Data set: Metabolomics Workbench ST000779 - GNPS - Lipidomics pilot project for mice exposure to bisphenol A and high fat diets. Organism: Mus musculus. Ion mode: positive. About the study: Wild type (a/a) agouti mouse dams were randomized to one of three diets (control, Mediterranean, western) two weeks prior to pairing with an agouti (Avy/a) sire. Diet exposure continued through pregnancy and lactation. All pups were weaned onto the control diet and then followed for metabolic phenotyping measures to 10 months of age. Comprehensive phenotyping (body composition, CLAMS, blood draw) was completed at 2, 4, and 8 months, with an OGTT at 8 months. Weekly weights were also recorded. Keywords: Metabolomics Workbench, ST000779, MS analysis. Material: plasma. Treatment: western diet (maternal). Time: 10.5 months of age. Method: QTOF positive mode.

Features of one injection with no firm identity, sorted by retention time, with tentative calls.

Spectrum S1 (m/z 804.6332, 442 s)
+++ (50-100%): m/z 804.632 [C46H87NNaO8+ precursor]
++ (15-50%): m/z 756.580
+ (0-15%): m/z 802.106,802.075,746.576,745.481,738.624,731.579 [C43H80NaO7+ (loss of C3H7NO)],663.571,621.485,615.568 [C39H76NaO3+],614.561,613.556,605.551,594.580,590.561,576.573,558.558 [C36H73NNaO+],444.325,361.276 [C23H37O3+],264.270 [C18H34N+],184.073
Assignment: Likely the lipid HexCer 40:2;O2 (C46H87NO8, [M+Na]+). Another ion of the same compound would help confirm this.

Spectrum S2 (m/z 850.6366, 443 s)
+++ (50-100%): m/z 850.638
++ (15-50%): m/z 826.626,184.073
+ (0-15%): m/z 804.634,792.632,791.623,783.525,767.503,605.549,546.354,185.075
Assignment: Ion formula probably C49H89NO8P+.

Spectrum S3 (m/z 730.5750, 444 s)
+++ (50-100%): m/z 730.578 [C41H81NO7P+ precursor],605.317,589.557 [C39H73O3+]
+ (0-15%): m/z 549.256,493.193,428.256,427.252,411.049,343.088,335.180,297.126,279.115 [C15H20O3P+],271.206,223.052,217.019,215.144,184.073
Assignment: Ion formula probably C41H81NO7P+. Likely class: Glycerophospholipids.

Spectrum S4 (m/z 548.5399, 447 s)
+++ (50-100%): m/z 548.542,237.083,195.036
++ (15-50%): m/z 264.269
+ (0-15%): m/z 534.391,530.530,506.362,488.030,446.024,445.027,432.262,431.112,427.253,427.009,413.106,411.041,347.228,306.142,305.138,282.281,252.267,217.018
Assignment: Ion formula probably C36H70NO2+. Some main peaks are unassigned, so the spectrum may be mixed.

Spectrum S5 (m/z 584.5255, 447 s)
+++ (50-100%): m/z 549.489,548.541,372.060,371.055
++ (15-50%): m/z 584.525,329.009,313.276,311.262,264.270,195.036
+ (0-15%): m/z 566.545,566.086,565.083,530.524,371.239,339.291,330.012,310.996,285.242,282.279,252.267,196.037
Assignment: Composition C35H70NO5+; not identified further. Some main peaks are unassigned, so the spectrum may be mixed.

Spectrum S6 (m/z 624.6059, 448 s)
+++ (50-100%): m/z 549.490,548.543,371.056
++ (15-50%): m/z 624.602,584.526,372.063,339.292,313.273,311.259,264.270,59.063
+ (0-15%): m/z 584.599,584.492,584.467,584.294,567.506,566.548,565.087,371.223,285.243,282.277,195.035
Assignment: Reads as inorganic or metal-containing ion. A better scan would help confirm this.

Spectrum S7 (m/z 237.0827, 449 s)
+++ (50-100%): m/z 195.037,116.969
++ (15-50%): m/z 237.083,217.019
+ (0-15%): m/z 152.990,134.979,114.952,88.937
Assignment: Probably not a sample metabolite as such: calcium adduct ion, CaC8H21O3S+.

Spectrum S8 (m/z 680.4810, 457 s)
+++ (50-100%): m/z 665.507,663.455 [C42H64O4P+ (loss of NH3)]
++ (15-50%): m/z 607.393 [C38H56O4P+ (loss of C4H11N)],551.329 [C34H48O4P+],495.266 [C30H40O4P+]
+ (0-15%): m/z 680.483 [C42H67NO4P+ precursor],615.505,609.401,608.396,553.335,552.334,497.273,496.268,441.212,439.207 [C26H32O4P+]
Assignment: Likely Tris(2,4-di-tert-butylphenyl)phosphate, CC(C)(C)c1ccc(OP(=O)(Oc2ccc(C(C)(C)C)cc2C(C)(C)C)Oc2ccc(C(C)(C)C)cc2C(C)(C)C)c(C(C)(C)C)c1 or a close isomer (C42H63O4P, [M+NH4]+).
Ranked candidates for C42H63O4P [M+NH4]+: Tris(2,4-di-tert-butylphenyl)phosphate, CC(C)(C)c1ccc(OP(=O)(Oc2ccc(C(C)(C)C)cc2C(C)(C)C)Oc2ccc(C(C)(C)C)cc2C(C)(C)C)c(C(C)(C)C)c1 (50%); tris(3,5-ditert-butylphenyl) phosphate, CC(C)(C)c1cc(OP(=O)(Oc2cc(C(C)(C)C)cc(C(C)(C)C)c2)Oc2cc(C(C)(C)C)cc(C(C)(C)C)c2)cc(C(C)(C)C)c1 (14%); tris(2,5-ditert-butylphenyl) phosphate, CC(C)(C)c1ccc(C(C)(C)C)c(OP(=O)(Oc2cc(C(C)(C)C)ccc2C(C)(C)C)Oc2cc(C(C)(C)C)ccc2C(C)(C)C)c1 (4%); tris(3,4-ditert-butylphenyl) phosphate, CC(C)(C)c1ccc(OP(=O)(Oc2ccc(C(C)(C)C)c(C(C)(C)C)c2)Oc2ccc(C(C)(C)C)c(C(C)(C)C)c2)cc1C(C)(C)C (4%); something else (28%)

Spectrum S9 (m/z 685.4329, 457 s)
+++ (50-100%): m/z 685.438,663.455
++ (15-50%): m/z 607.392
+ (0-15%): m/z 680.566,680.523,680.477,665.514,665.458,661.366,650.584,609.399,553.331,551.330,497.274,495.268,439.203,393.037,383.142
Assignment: Ion formula probably C42H63NaO4P+. Another ion of the same compound would help confirm this.

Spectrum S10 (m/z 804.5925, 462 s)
+++ (50-100%): m/z 804.591 [C47H83NO7P+ precursor]
++ (15-50%): m/z 420.324 [C22H47NO4P+],385.274
+ (0-15%): m/z 802.061,786.582 [C47H81NO6P+ (loss of H2O)],761.548 [C45H78O7P+ (loss of C2H5N)],730.576,706.575,697.367,663.575 [C45H75O3+],641.590,619.526,601.521 [C39H69O4+],589.559 [C39H73O3+],565.558 [C37H73O3+],508.284 [C27H43NO6P+],392.293 [C20H43NO4P+],339.288,335.330,322.345,184.073
Assignment: Likely the lipid PE O-42:7 (C47H82NO7P, [M+H]+).

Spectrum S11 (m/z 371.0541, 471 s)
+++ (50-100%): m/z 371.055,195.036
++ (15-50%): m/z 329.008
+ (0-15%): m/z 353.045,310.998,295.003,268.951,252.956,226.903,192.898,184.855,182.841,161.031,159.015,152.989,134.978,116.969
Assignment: Reads as metal adduct ion. A better scan would help confirm this.

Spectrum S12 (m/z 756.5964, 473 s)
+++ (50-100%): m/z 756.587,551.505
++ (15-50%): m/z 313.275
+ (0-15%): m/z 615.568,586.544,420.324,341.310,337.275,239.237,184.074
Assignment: Tentative formulas, best first: C43H83NO7P+ (100% of fragment height).

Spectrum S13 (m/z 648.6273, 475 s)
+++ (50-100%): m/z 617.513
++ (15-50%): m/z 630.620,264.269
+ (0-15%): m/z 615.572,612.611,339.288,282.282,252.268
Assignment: Ion formula probably C42H82NO3+. Some main peaks are unassigned, so the spectrum may be mixed.

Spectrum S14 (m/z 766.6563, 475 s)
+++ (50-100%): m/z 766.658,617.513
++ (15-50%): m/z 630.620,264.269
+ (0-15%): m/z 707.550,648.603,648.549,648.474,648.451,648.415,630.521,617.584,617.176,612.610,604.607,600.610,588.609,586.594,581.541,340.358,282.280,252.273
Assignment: Ion formula probably C46H88NO7+.

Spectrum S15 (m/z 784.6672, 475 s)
+++ (50-100%): m/z 782.587
++ (15-50%): m/z 766.659 [C46H88NO7+ (loss of H2O)],643.602 [C43H79O3+],641.588 [C43H77O3+],604.604 [C40H78NO2+],184.073 [C9H12O4+•]
+ (0-15%): m/z 739.552,725.511,723.502,642.592,622.612,617.515,601.518,599.504,588.605,586.591 [C40H76NO+],264.269 [C18H34N+]
Assignment: Composition C46H90NO8+; not identified further.

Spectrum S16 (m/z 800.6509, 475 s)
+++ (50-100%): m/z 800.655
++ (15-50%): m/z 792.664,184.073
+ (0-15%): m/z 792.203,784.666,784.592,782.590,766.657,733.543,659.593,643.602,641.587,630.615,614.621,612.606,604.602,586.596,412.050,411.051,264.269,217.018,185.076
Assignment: Ion formula probably C46H91NO7P+.

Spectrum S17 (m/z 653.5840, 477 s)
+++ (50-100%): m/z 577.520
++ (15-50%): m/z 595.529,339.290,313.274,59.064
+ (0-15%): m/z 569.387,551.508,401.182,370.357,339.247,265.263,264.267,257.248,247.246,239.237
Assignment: Ion formula probably C42H78NaO3+. Another ion of the same compound would help confirm this. Some main peaks are unassigned, so the spectrum may be mixed.

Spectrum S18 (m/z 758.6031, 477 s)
+++ (50-100%): m/z 693.558,617.587 [C41H77O3+]
++ (15-50%): m/z 184.073 [C5H15NO4P+]
+ (0-15%): m/z 693.490,633.477,617.513,377.241,339.223,321.211,313.206
Assignment: Ion formula probably C43H85NO7P+. A better scan would help confirm this.

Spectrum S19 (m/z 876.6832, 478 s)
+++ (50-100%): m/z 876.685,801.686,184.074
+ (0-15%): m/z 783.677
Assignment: Ion formula probably C52H95NO7P+.

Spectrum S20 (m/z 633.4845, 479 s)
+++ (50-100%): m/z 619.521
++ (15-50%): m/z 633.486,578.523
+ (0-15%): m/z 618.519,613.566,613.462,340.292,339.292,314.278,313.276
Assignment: Ion formula probably C37H70KO5+. Another ion of the same compound would help confirm this. Some main peaks are unassigned, so the spectrum may be mixed.

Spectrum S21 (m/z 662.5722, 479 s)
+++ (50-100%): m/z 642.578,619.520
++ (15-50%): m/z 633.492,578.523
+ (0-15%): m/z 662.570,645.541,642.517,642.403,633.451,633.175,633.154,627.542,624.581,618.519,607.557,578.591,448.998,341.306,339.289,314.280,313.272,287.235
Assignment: Ion formula probably C41H76NO5+. Some main peaks are unassigned, so the spectrum may be mixed.

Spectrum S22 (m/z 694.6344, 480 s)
+++ (50-100%): m/z 579.535 [C37H71O4+]
++ (15-50%): m/z 688.596
+ (0-15%): m/z 694.638 [C43H84NO5+ precursor],688.537,688.205,671.567,662.573,653.566,642.581,634.483,633.489,627.539,619.517,578.524,415.347,407.254,389.305,387.312,341.304,339.291 [C21H39O3+],313.279,253.256
Assignment: Ion formula probably C43H84NO5+.
